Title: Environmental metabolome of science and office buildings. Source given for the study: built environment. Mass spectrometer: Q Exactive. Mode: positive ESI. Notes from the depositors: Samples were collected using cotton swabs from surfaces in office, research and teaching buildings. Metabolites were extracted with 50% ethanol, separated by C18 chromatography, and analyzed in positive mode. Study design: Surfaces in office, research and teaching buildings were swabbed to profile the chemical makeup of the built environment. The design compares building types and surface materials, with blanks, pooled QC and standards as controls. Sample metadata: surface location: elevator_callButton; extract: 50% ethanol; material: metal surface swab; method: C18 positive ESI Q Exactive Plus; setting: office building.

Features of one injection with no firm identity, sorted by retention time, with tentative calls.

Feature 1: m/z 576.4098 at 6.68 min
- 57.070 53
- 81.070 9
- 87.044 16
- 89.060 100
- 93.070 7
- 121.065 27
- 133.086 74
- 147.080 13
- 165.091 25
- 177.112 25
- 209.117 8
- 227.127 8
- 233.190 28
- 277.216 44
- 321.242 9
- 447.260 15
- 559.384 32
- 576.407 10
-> [M+NH4]+ of C30H54O9; best candidate, uncertain: Anapoe-X-114, CC(C)(C)CC(C)(C)c1ccc(OCCOCCOCCOCCOCCOCCOCCOCCO)cc1.
Peak formulas, by exact mass: 576.407 precursor; 559.384 C30H55O9+ loss of NH3; 277.216 C18H29O2+; 233.190 C16H25O+; 227.127 C12H19O4+; 209.117 C12H17O3+; 177.112 C8H17O4+; 165.091 C10H13O2+; 147.080 C10H11O+; 133.086 C6H13O3+; 121.065 C8H9O+; 93.070 C7H9+; 89.060 C4H9O2+; 87.044 C4H7O2+; 81.070 C6H9+; 57.070 C4H9+
Chance of each structure for C30H54O9 [M+NH4]+: 0.52 Anapoe-X-114, CC(C)(C)CC(C)(C)c1ccc(OCCOCCOCCOCCOCCOCCOCCOCCO)cc1; 0.11 CCCCCCCCc1ccc(OCCOCCOCCOCCOCCOCCOCCOCCO)cc1; 0.37 something else

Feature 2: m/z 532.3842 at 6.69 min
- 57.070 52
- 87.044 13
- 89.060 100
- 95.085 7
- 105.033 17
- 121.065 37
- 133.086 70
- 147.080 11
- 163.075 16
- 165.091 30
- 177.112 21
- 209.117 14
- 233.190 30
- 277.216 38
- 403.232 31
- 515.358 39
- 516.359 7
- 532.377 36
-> [M+NH4]+ of C28H50O8, probably CC(C)(C)CC(C)(C)c1ccc(OCCOCCOCCOCCOCCOCCOCCO)cc1. Likely class: Benzene and substituted derivatives.
Peak formulas, by exact mass: 515.358 C28H51O8+ loss of NH3; 403.232 C20H35O8+ (piece *c1ccc(OCCOCCOCCOCCOCCOCCOCCO)cc1); 277.216 C18H29O2+ (piece *CCOCCOc1ccc(C(C)(C)CC(C)(C)C)cc1); 233.190 C16H25O+ (piece *CCOc1ccc(C(C)(C)CC(C)(C)C)cc1); 209.117 C12H17O3+; 165.091 C10H13O2+; 163.075 C10H11O2+; 147.080 C10H11O+; 121.065 C8H9O+; 105.033 C7H5O+; 95.085 C7H11+; 87.044 C4H7O2+; 57.070 C4H9+ (piece *C(C)(C)C)
Chance of each structure for C28H50O8 [M+NH4]+: 0.74 CC(C)(C)CC(C)(C)c1ccc(OCCOCCOCCOCCOCCOCCOCCO)cc1; 0.26 something else

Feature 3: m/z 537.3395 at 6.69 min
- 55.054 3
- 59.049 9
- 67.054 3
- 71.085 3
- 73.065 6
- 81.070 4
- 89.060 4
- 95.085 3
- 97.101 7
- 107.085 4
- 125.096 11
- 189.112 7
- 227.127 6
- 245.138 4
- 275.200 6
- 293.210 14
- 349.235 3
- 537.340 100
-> [M+Na]+ of C28H50O8, probably CC(C)(C)CC(C)(C)c1ccc(OCCOCCOCCOCCOCCOCCOCCO)cc1. Another ion of the same compound would help confirm this.
Peak formulas, by exact mass: 537.340 precursor; 349.235 C19H34NaO4+ loss of C9H16O4; 293.210 C18H29O3+ (piece *OCCOCCOc1ccc(C(C)(C)CC(C)(C)C)cc1); 275.200 C18H27O2+; 245.138 C12H21O5+; 227.127 C12H19O4+; 189.112 C9H17O4+; 125.096 C8H13O+; 107.085 C8H11+; 97.101 C7H13+; 95.085 C7H11+; 81.070 C6H9+; 73.065 C4H9O+; 71.085 C5H11+ (piece *CC(C)(C)C); 67.054 C5H7+; 59.049 C3H7O+; 55.054 C4H7+

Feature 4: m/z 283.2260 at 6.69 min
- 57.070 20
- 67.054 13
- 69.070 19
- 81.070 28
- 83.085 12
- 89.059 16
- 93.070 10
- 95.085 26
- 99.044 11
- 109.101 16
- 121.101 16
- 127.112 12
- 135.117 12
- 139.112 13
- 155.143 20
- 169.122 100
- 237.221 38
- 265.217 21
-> A weak lead: FA 17:2;O, C17H30O3, [M+H]+.
Peak formulas, by exact mass: 265.217 C17H29O2+ loss of H2O; 237.221 C16H29O+ loss of CH2O2; 169.122 C10H17O2+ loss of C7H14O; 155.143 C10H19O+ loss of C7H12O2; 139.112 C9H15O+ loss of C8H16O2; 135.117 C10H15+ loss of C7H16O3; 127.112 C8H15O+ loss of C9H16O2; 121.101 C9H13+ loss of C8H18O3; 109.101 C8H13+ loss of C9H18O3; 99.044 C5H7O2+ loss of C12H24O; 95.085 C7H11+ loss of C10H20O3; 93.070 C7H9+ loss of C10H22O3; 83.085 C6H11+; 81.070 C6H9+; 69.070 C5H9+; 67.054 C5H7+; 57.070 C4H9+

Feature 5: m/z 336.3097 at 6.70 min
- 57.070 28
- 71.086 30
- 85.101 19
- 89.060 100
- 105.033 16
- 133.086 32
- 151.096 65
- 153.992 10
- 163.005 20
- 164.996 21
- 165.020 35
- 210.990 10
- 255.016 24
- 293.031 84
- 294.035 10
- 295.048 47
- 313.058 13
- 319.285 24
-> [M+NH4]+ of C18H38O4; a weak lead is Triethylene Glycol Monododecyl Ether, CCCCCCCCCCCCOCCOCCOCCO or something close to it.

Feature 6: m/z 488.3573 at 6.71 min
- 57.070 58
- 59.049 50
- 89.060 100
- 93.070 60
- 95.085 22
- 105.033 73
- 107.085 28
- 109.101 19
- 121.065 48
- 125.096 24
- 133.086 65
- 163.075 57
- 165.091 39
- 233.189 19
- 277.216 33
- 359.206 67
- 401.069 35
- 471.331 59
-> [M+NH4]+ of C26H46O7, probably CC(C)(C)CC(C)(C)c1ccc(OCCOCCOCCOCCOCCOCCO)cc1. A better scan would help confirm this.
Peak formulas, by exact mass: 471.331 C26H47O7+ loss of NH3; 359.206 C18H31O7+ (piece *c1ccc(OCCOCCOCCOCCOCCOCCO)cc1); 233.189 C16H25O+ (piece *CCOc1ccc(C(C)(C)CC(C)(C)C)cc1); 165.091 C10H13O2+; 163.075 C10H11O2+; 125.096 C8H13O+; 121.065 C8H9O+; 109.101 C8H13+; 107.085 C8H11+; 105.033 C7H5O+; 95.085 C7H11+; 93.070 C7H9+; 59.049 C3H7O+; 57.070 C4H9+ (piece *C(C)(C)C)
Chance of each structure for C26H46O7 [M+NH4]+: 0.73 CC(C)(C)CC(C)(C)c1ccc(OCCOCCOCCOCCOCCOCCO)cc1; 0.27 something else

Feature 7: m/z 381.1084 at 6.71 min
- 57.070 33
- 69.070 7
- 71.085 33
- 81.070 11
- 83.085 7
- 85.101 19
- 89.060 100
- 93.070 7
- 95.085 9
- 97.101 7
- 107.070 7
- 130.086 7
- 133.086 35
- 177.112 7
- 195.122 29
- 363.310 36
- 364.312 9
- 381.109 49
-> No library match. Formula: undetermined. Small ions: 133.086 C6H13O3+, 130.086 C6H12NO2+, 107.070 C4H11O3+, 97.101 C7H13+, 95.085 C7H11+, 93.070 C7H9+, 89.060 C4H9O2+, 85.101 C6H13+, 83.085 C6H11+, 81.070 C6H9+, 71.085 C5H11+, 69.070 C5H9+, 57.070 C4H9+.

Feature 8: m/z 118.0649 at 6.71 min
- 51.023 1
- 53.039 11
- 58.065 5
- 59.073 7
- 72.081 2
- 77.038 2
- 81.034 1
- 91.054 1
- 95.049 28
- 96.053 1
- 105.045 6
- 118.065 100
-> Ion formula probably C8H8N+.
